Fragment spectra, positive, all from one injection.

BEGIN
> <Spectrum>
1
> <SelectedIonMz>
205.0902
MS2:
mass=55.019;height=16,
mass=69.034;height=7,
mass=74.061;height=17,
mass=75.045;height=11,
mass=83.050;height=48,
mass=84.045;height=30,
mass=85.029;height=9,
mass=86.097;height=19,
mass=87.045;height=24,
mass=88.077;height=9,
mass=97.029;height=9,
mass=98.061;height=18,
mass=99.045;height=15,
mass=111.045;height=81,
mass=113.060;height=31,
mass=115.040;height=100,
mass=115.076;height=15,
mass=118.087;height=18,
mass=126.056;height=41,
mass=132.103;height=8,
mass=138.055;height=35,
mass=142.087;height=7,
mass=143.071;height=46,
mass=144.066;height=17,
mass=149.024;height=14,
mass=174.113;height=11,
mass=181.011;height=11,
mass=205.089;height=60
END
Ion formula probably C8H14NO5+. The selected precursor is its M+1 isotope peak. Observed at 1.8 min.

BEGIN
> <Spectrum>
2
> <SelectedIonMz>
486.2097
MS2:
mass=70.066;height=3,
mass=84.082;height=2,
mass=85.029;height=3,
mass=86.061;height=3,
mass=98.061;height=3,
mass=112.076;height=2,
mass=114.056;height=2,
mass=126.056;height=3,
mass=149.071;height=9 C8H9N2O+,
mass=152.071;height=3,
mass=160.098;height=3,
mass=163.087;height=15 C9H11N2O+,
mass=208.085;height=12 C10H12N2O3+•,
mass=209.093;height=5 C10H13N2O3+,
mass=221.093;height=3,
mass=223.108;height=100 C11H15N2O3+,
mass=224.111;height=8,
mass=227.102;height=9,
mass=241.119;height=16 C11H17N2O4+,
mass=246.098;height=4 C10H16NO6+,
mass=259.129;height=16 C11H19N2O5+,
mass=386.194;height=5 C17H28N3O7+,
mass=435.165;height=3,
mass=450.188;height=4,
mass=453.175;height=6,
mass=468.200;height=47 C21H30N3O9+ (loss of H2O),
mass=469.205;height=7,
mass=486.211;height=45 C21H32N3O10+ precursor
END
Ion formula probably C21H32N3O10+. Observed at 1.9 min.

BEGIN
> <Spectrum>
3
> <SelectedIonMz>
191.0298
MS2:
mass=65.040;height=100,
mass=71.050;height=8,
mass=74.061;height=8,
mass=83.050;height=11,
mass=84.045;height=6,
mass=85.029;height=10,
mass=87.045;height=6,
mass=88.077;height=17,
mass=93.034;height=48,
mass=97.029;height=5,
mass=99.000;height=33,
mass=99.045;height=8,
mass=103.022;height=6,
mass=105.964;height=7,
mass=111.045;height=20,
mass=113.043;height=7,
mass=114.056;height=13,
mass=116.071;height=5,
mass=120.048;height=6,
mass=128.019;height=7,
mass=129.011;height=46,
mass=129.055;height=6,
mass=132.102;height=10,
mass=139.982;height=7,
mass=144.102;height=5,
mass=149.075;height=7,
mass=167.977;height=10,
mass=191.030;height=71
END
Small ions: 65.040 C5H5+. Observed at 1.9 min.

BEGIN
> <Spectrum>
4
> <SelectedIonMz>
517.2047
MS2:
mass=69.034;height=2 C4H5O+,
mass=70.066;height=2 C4H8N+,
mass=81.035;height=2 C5H5O+,
mass=84.046;height=2 C4H6NO+,
mass=84.081;height=2 C5H10N+,
mass=100.040;height=2 C4H6NO2+,
mass=110.061;height=2 C6H8NO+,
mass=116.072;height=2 C5H10NO2+,
mass=125.061;height=2 C7H9O2+,
mass=126.056;height=2 C6H8NO2+,
mass=129.103;height=2 C6H13N2O+,
mass=137.060;height=2 C8H9O2+,
mass=138.056;height=2 C7H8NO2+,
mass=143.082;height=2 C6H11N2O2+,
mass=153.055;height=14 C8H9O3+,
mass=153.066;height=2 C7H9N2O2+,
mass=167.071;height=4 C9H11O3+,
mass=221.094;height=2 C11H13N2O3+,
mass=314.111;height=2 C10H20NO10+,
mass=347.146;height=13 C14H23N2O8+,
mass=386.096;height=2 C15H18N2O10+•,
mass=389.139;height=2 C19H21N2O7+,
mass=456.872;height=2,
mass=471.164;height=2 C20H27N2O11+ (loss of C2H6O),
mass=473.181;height=4 C20H29N2O11+ (loss of C2H4O),
mass=487.158;height=2 C20H27N2O12+ (loss of C2H6),
mass=502.181;height=2 C21H30N2O12+•,
mass=517.206;height=100 C22H33N2O12+ precursor
END
Ion C22H33N2O12+, likely [M+H]+ of C22H32N2O12; structure open. A better scan would help confirm this. Observed at 2.0 min.

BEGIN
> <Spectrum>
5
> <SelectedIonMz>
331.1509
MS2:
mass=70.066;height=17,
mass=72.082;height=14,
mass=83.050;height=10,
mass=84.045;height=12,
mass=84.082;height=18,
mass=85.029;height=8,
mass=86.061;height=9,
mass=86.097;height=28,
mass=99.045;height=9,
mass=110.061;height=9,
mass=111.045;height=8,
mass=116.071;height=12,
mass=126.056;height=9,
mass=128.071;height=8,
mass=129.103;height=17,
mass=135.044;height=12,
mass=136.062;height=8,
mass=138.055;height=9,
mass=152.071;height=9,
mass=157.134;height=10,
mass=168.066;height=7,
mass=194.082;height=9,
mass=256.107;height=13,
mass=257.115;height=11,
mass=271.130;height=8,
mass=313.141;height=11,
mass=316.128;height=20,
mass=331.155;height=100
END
Precursor loses H2O to 313.141, C2H4O2 to 271.130, C8H13NO5 to 128.071. Ranked ion formulas (unconfirmed): C14H23N2O7+, score 0.84. Top candidate: [M+H]+ of C14H22N2O7. Assuming C14H23N2O7+: assigned ions: 313.141 C14H21N2O6+, 271.130 C12H19N2O5+, 257.115 C11H17N2O5+, 194.082 C10H12NO3+, 168.066 C8H10NO3+, 157.134 C8H17N2O+, 152.071 C8H10NO2+, 138.055 C7H8NO2+, 135.044 C8H7O2+, 129.103 C6H13N2O+, 128.071 C6H10NO2+, 126.056 C6H8NO2+, 116.071 C5H10NO2+, 111.045 C6H7O2+, 110.061 C6H8NO+, 99.045 C5H7O2+, 86.097 C5H12N+, 86.061 C4H8NO+, 85.029 C4H5O2+, 84.082 C5H10N+, 84.045 C4H6NO+, 83.050 C5H7O+, 72.082 C4H10N+, 70.066 C4H8N+. Observed at 1.9 min.

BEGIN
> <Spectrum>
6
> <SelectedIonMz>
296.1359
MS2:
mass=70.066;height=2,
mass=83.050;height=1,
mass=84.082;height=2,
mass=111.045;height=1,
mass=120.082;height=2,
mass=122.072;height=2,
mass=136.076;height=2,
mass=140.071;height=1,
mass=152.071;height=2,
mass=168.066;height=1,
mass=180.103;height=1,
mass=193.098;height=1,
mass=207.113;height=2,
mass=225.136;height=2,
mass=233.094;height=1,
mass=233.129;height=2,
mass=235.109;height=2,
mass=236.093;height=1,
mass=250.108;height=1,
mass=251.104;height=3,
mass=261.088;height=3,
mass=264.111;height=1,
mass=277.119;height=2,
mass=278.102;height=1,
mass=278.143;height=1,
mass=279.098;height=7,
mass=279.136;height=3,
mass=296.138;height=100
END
Precursor loses CH4O to 264.111. Small ions: 122.072 C6H8N3+, 120.082 C8H10N+, 111.045 C6H7O2+, 84.082 C5H10N+, 83.050 C5H7O+, 70.066 C4H8N+. Often a marker: 120.082 (phenylalanine immonium), 84.082 (lysine or pipecolate immonium), 70.066 (proline immonium); isomers are possible. Ranked ion formulas (unconfirmed): C12H18N5O4+, score 0.18. Observed at 2.0 min.

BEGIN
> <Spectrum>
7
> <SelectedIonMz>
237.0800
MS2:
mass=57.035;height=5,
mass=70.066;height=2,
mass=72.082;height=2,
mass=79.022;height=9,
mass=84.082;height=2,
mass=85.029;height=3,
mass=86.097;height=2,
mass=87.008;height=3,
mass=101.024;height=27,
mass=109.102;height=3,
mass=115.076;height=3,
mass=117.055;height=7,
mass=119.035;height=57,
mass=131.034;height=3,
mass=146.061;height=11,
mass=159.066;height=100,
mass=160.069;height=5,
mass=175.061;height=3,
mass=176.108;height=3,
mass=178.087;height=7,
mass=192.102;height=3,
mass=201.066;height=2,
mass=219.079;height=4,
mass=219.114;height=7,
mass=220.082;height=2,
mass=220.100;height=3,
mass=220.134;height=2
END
Ranked ion formulas (unconfirmed): C9H17O5S+, score 0.59. Top candidate: [M+H]+ of C9H16O5S. Assuming C9H17O5S+: assigned ions: 159.066 C7H11O4+, 119.035 C4H7O4+, 117.055 C5H9O3+, 101.024 C4H5O3+, 79.022 C2H7OS+, 57.035 C3H5O+. Observed at 1.9 min.

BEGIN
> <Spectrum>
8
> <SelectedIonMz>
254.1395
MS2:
mass=70.066;height=4 C4H8N+,
mass=71.050;height=2 C4H7O+,
mass=72.082;height=2 C4H10N+,
mass=83.050;height=3 C5H7O+,
mass=84.082;height=2 C5H10N+,
mass=86.061;height=2 C4H8NO+,
mass=98.061;height=2 C5H8NO+,
mass=110.061;height=2 C6H8NO+,
mass=111.045;height=3 C6H7O2+,
mass=120.081;height=16 C8H10N+,
mass=121.085;height=3,
mass=123.081;height=4,
mass=136.076;height=4 C8H10NO+,
mass=140.071;height=2 C7H10NO2+,
mass=152.071;height=4 C8H10NO2+,
mass=159.066;height=3 C7H11O4+ (loss of C6H9N),
mass=165.055;height=2 C9H9O3+ (loss of C4H11NO),
mass=180.102;height=3 C10H14NO2+ (loss of C3H6O2),
mass=182.082;height=3 C9H12NO3+ (loss of C4H8O),
mass=194.081;height=2,
mass=194.119;height=3 C11H16NO2+ (loss of C2H4O2),
mass=195.113;height=16,
mass=208.134;height=3 C12H18NO2+ (loss of CH2O2),
mass=236.089;height=4,
mass=236.130;height=4 C13H18NO3+ (loss of H2O),
mass=237.088;height=3,
mass=237.126;height=4,
mass=254.140;height=100 C13H20NO4+ precursor
END
Ion C13H20NO4+, likely [M+H]+ of C13H19NO4; structure open. Observed at 1.9 min.

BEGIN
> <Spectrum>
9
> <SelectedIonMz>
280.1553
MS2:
mass=57.071;height=3 C4H9+,
mass=70.066;height=6 C4H8N+,
mass=72.082;height=4 C4H10N+,
mass=83.050;height=2 C5H7O+,
mass=84.045;height=2 C4H6NO+,
mass=84.082;height=3 C5H10N+,
mass=86.098;height=2 C5H12N+,
mass=88.040;height=2 C3H6NO2+,
mass=111.045;height=2 C6H7O2+,
mass=120.081;height=18 C8H10N+,
mass=124.076;height=3 C7H10NO+,
mass=129.103;height=2,
mass=134.097;height=3 C9H12N+,
mass=144.066;height=3 C6H10NO3+,
mass=149.024;height=15 C8H5O3+,
mass=150.027;height=3,
mass=150.092;height=3 C9H12NO+,
mass=217.098;height=3,
mass=218.081;height=2,
mass=218.118;height=3 C13H16NO2+ (loss of C2H6O2),
mass=220.098;height=2 C12H14NO3+ (loss of C3H8O),
mass=234.114;height=3 C13H16NO3+ (loss of C2H6O),
mass=235.109;height=2,
mass=245.094;height=2,
mass=262.110;height=3,
mass=263.104;height=10,
mass=263.139;height=6,
mass=280.157;height=100 C15H22NO4+ precursor
END
Ion formula probably C15H22NO4+. Observed at 2.0 min.

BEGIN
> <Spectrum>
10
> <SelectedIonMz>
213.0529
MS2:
mass=55.055;height=4 C4H7+,
mass=70.066;height=3,
mass=71.050;height=18 C4H7O+,
mass=72.082;height=4,
mass=80.050;height=3,
mass=83.050;height=16 C5H7O+,
mass=84.082;height=3,
mass=86.097;height=5,
mass=101.060;height=5 C5H9O2+,
mass=110.061;height=2,
mass=111.045;height=3,
mass=113.001;height=100 CH6O4P+,
mass=122.097;height=5,
mass=126.056;height=3,
mass=128.071;height=3,
mass=140.071;height=2,
mass=149.941;height=3,
mass=150.092;height=3,
mass=152.071;height=2,
mass=154.087;height=3,
mass=165.031;height=3,
mass=168.102;height=11,
mass=196.097;height=3,
mass=196.133;height=2,
mass=213.053;height=32 C6H14O6P+ precursor
END
Ion formula probably C6H14O6P+. Observed at 2.0 min.

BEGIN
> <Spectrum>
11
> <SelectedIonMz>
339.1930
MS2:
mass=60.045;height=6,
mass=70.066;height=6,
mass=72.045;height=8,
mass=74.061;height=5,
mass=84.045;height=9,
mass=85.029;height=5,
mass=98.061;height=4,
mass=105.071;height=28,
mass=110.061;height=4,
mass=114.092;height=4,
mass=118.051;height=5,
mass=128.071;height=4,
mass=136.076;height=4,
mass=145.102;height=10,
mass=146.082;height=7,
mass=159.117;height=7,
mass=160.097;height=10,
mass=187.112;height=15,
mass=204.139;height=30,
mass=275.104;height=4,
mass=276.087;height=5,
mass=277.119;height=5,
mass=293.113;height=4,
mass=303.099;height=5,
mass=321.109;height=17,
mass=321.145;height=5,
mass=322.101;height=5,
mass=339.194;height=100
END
Small ions: 159.117 C12H15+, 146.082 C6H12NO3+, 145.102 C11H13+, 118.051 C4H8NO3+, 114.092 C6H12NO+, 110.061 C6H8NO+, 105.071 C8H9+, 98.061 C5H8NO+, 85.029 C4H5O2+, 84.045 C4H6NO+, 74.061 C3H8NO+, 72.045 C3H6NO+, 70.066 C4H8N+, 60.045 C2H6NO+. Often a marker: 84.045 (glutamate or glutamine fragment), 70.066 (proline immonium); isomers are possible. Observed at 2.1 min.

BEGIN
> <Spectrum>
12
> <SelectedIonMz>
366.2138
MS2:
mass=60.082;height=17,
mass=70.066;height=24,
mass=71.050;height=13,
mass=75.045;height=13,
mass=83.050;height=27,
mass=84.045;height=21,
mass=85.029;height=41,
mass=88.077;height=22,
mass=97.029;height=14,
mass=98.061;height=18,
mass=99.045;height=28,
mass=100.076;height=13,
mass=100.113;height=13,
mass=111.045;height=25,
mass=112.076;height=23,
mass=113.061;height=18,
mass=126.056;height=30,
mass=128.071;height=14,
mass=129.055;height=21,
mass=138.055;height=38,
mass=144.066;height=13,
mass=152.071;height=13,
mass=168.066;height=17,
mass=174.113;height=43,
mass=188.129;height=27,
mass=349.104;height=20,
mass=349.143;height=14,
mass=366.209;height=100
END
Small ions: 144.066 C6H10NO3+, 113.061 C6H9O2+, 100.113 C6H14N+, 100.076 C5H10NO+, 99.045 C5H7O2+, 98.061 C5H8NO+, 97.029 C5H5O2+, 88.077 C4H10NO+, 85.029 C4H5O2+, 84.045 C4H6NO+, 83.050 C5H7O+, 75.045 C3H7O2+, 71.050 C4H7O+, 70.066 C4H8N+, 60.082 C3H10N+. Often a marker: 85.029 (the acylcarnitine marker), 84.045 (glutamate or glutamine fragment), 70.066 (proline immonium); isomers are possible. Observed at 1.9 min.

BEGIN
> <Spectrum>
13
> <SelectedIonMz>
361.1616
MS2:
mass=56.050;height=3 C3H6N+,
mass=72.082;height=3 C4H10N+,
mass=74.061;height=3 C3H8NO+,
mass=84.045;height=4 C4H6NO+,
mass=84.082;height=3 C5H10N+,
mass=86.097;height=12 C5H12N+,
mass=98.061;height=3 C5H8NO+,
mass=110.061;height=2 C6H8NO+,
mass=116.071;height=2 C5H10NO2+,
mass=126.055;height=3 C6H8NO2+,
mass=128.071;height=2 C6H10NO2+,
mass=129.103;height=3 C6H13N2O+,
mass=138.056;height=2 C7H8NO2+,
mass=168.066;height=2 C8H10NO3+,
mass=170.082;height=3 C8H12NO3+,
mass=180.066;height=3 C9H10NO3+,
mass=184.086;height=2 C8H12N2O3+•,
mass=187.145;height=2 C9H19N2O2+,
mass=213.088;height=2 C9H13N2O4+,
mass=244.106;height=4 C10H16N2O5+•,
mass=268.107;height=4 C12H16N2O5+•,
mass=269.114;height=22 C12H17N2O5+ (loss of C3H8O3),
mass=296.101;height=4 C13H16N2O6+•,
mass=316.129;height=2 C13H20N2O7+•,
mass=317.136;height=3 C13H21N2O7+ (loss of C2H4O),
mass=328.127;height=7 C14H20N2O7+•,
mass=346.138;height=6 C14H22N2O8+•,
mass=361.162;height=100 C15H25N2O8+ precursor
END
Ion C15H25N2O8+, likely [M+H]+ of C15H24N2O8; structure open. Observed at 1.9 min.

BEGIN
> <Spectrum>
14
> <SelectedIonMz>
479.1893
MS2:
mass=69.035;height=2,
mass=70.066;height=3,
mass=81.034;height=3,
mass=84.045;height=8 C4H6NO+,
mass=84.082;height=4,
mass=85.030;height=2,
mass=86.097;height=2,
mass=88.077;height=9 C4H10NO+,
mass=96.045;height=6 C5H6NO+,
mass=97.029;height=3,
mass=98.061;height=6 C5H8NO+,
mass=99.045;height=4,
mass=109.029;height=2,
mass=110.061;height=3,
mass=111.045;height=2,
mass=114.056;height=3,
mass=126.056;height=33 C6H8NO2+,
mass=127.040;height=2,
mass=128.071;height=3,
mass=138.055;height=100 C7H8NO2+,
mass=139.059;height=5,
mass=144.066;height=23 C6H10NO3+,
mass=168.066;height=33 C8H10NO3+,
mass=169.070;height=3,
mass=186.077;height=34 C8H12NO4+,
mass=204.087;height=40 C8H14NO5+,
mass=276.109;height=2,
mass=479.195;height=8 C19H31N2O12+ precursor
END
[M+H-H2O]+ of C19H32N2O13; probably (NAG)(NAM)-None, CC(=O)NC1C(OC2C(CO)OC(O)C(NC(C)=O)C2OC(C)C(=O)O)OC(CO)C(O)C1O or a near isomer. Class: Organooxygen compounds. Observed at 2.0 min.
Candidates, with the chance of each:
(NAG)(NAM)-None, CC(=O)NC1C(OC2C(CO)OC(O)C(NC(C)=O)C2OC(C)C(=O)O)OC(CO)C(O)C1O as [M+H-H2O]+, p=47%
(NAG)(anNAM)-None, CC(=O)NC1C(OC2C3COC(O3)C(NC(C)=O)C2OC(C)C(=O)O)OC(CO)C(O)C1O as [M+H]+, p=7%
beta-MurNAc-(1->4)-GlcpNAc, CC(=O)NC1C(O)OC(CO)C(OC2OC(CO)C(O)C(OC(C)C(=O)O)C2NC(C)=O)C1O as [M+H-H2O]+, p=7%
CC(=O)NC1C(OC(=O)C(C)OC2C(O)C(CO)OC(O)C2NC(C)=O)OC(CO)C(O)C1O as [M+H-H2O]+, p=3%
not listed, p=36%

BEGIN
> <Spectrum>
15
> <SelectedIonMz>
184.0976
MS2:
mass=67.056;height=17 C5H7+,
mass=69.034;height=18 C4H5O+,
mass=70.066;height=17 C4H8N+,
mass=72.082;height=21 C4H10N+,
mass=82.066;height=17 C5H8N+,
mass=83.050;height=17 C5H7O+,
mass=84.045;height=18 C4H6NO+,
mass=86.097;height=27 C5H12N+ (loss of C4H2O3),
mass=95.050;height=17 C6H7O+ (loss of C3H7NO2),
mass=95.086;height=31 C7H11+ (loss of C2H3NO3),
mass=96.082;height=25 C6H10N+ (loss of C3H4O3),
mass=97.066;height=27 C6H9O+ (loss of C3H5NO2),
mass=110.061;height=33 C6H8NO+ (loss of C3H6O2),
mass=111.045;height=18 C6H7O2+ (loss of C3H7NO),
mass=113.964;height=51,
mass=123.045;height=18 C7H7O2+ (loss of C2H7NO),
mass=123.081;height=27,
mass=124.076;height=55 C7H10NO+ (loss of C2H4O2),
mass=125.060;height=44 C7H9O2+ (loss of C2H5NO),
mass=131.975;height=46,
mass=138.092;height=28 C8H12NO+ (loss of CH2O2),
mass=142.087;height=49 C7H12NO2+ (loss of C2H2O),
mass=152.071;height=100 C8H10NO2+ (loss of CH4O),
mass=156.102;height=36 C8H14NO2+ (loss of CO),
mass=166.050;height=18,
mass=166.086;height=19 C9H12NO2+ (loss of H2O),
mass=166.123;height=58,
mass=184.097;height=58 C9H14NO3+ precursor
END
Ion C9H14NO3+, likely [M+H]+ of C9H13NO3; structure open. Observed at 1.9 min.

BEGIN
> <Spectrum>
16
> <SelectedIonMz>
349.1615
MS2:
mass=60.045;height=18 C2H6NO+,
mass=74.061;height=16 C3H8NO+,
mass=84.045;height=32 C4H6NO+,
mass=85.029;height=17 C4H5O2+,
mass=86.061;height=18 C4H8NO+,
mass=98.061;height=23 C5H8NO+,
mass=99.045;height=16 C5H7O2+,
mass=100.113;height=17 C6H14N+,
mass=110.061;height=22 C6H8NO+,
mass=111.045;height=24 C6H7O2+,
mass=126.055;height=66 C6H8NO2+,
mass=128.071;height=27 C6H10NO2+,
mass=134.060;height=22 C8H8NO+,
mass=135.045;height=40 C8H7O2+,
mass=138.055;height=100 C7H8NO2+,
mass=144.066;height=27 C6H10NO3+,
mass=152.072;height=25 C8H10NO2+,
mass=168.066;height=41 C8H10NO3+,
mass=175.087;height=16 C10H11N2O+,
mass=176.092;height=23 C7H14NO4+,
mass=186.077;height=39 C8H12NO4+,
mass=194.082;height=32,
mass=195.065;height=24,
mass=204.087;height=30 C8H14NO5+,
mass=235.110;height=20 C12H15N2O3+,
mass=254.102;height=17,
mass=313.141;height=17 C14H21N2O6+ (loss of 2 H2O),
mass=331.152;height=44 C14H23N2O7+ (loss of H2O)
END
Ion C14H25N2O8+, likely [M+H]+ of C14H24N2O8; structure open. Observed at 1.8 min.

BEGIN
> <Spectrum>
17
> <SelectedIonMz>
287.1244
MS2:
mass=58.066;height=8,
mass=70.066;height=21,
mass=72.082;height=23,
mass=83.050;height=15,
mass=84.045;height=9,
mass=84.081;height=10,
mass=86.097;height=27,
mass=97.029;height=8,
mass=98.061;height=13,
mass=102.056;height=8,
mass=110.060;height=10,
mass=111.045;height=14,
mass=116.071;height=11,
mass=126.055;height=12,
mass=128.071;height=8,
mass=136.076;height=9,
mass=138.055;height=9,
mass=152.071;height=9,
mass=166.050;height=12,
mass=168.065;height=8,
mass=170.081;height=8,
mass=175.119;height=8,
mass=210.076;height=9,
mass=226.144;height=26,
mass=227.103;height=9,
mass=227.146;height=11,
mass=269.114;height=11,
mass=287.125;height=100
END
Precursor loses H2O to 269.114, C2H4O2 to 227.103, C8H13NO5 to 84.045. Small ions: 116.071 C5H10NO2+, 102.056 C4H8NO2+, 98.061 C5H8NO+, 86.097 C5H12N+, 84.081 C5H10N+, 84.045 C4H6NO+, 83.050 C5H7O+, 72.082 C4H10N+, 70.066 C4H8N+, 58.066 C3H8N+. Often a marker: 86.097 (leucine or isoleucine immonium), 84.081 (lysine or pipecolate immonium), 84.045 (glutamate or glutamine fragment); isomers are possible. Observed at 1.9 min.

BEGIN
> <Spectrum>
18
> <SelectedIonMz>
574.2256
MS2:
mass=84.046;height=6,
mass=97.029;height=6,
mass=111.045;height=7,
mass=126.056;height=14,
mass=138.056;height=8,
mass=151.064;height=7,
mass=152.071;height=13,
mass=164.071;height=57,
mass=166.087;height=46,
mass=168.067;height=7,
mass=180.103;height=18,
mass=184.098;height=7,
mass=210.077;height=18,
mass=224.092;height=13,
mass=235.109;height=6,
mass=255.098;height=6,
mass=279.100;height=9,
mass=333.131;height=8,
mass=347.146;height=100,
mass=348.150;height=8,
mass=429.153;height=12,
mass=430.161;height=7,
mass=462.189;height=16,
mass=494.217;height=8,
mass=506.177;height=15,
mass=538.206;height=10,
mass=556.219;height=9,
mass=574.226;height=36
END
Small ions: 168.067 C8H10NO3+, 138.056 C7H8NO2+, 111.045 C6H7O2+, 97.029 C5H5O2+, 84.046 C4H6NO+. Observed at 1.8 min.

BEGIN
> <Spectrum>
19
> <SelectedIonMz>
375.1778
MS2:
mass=70.066;height=3 C4H8N+,
mass=71.050;height=2 C4H7O+,
mass=72.082;height=6 C4H10N+,
mass=82.066;height=2 C5H8N+,
mass=84.045;height=6 C4H6NO+,
mass=84.082;height=4 C5H10N+,
mass=86.097;height=9 C5H12N+,
mass=100.077;height=3 C5H10NO+,
mass=104.071;height=12 C4H10NO2+,
mass=111.045;height=3 C6H7O2+,
mass=115.087;height=8 C5H11N2O+,
mass=116.071;height=4 C5H10NO2+,
mass=126.056;height=5 C6H8NO2+,
mass=129.103;height=3 C6H13N2O+,
mass=130.051;height=3 C5H8NO3+,
mass=138.055;height=3 C7H8NO2+,
mass=140.071;height=3 C7H10NO2+,
mass=143.082;height=12 C6H11N2O2+,
mass=170.082;height=3 C8H12NO3+,
mass=175.108;height=7 C7H15N2O3+,
mass=201.087;height=7 C8H13N2O4+,
mass=202.095;height=4,
mass=243.135;height=4 C11H19N2O4+,
mass=287.125;height=13 C12H19N2O6+ (loss of C4H8O2),
mass=316.129;height=3 C13H20N2O7+•,
mass=331.152;height=2 C14H23N2O7+ (loss of C2H4O),
mass=360.154;height=6 C15H24N2O8+•,
mass=375.179;height=100 C16H27N2O8+ precursor
END
Ion C16H27N2O8+, likely [M+H]+ of C16H26N2O8; structure open. A better scan would help confirm this. Observed at 2.1 min.

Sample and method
Source given for the study: environmental samples
Run details: method: laboratory 12; extract: PPL solid-phase extraction; material: algae extract 45% in marine DOM
Project: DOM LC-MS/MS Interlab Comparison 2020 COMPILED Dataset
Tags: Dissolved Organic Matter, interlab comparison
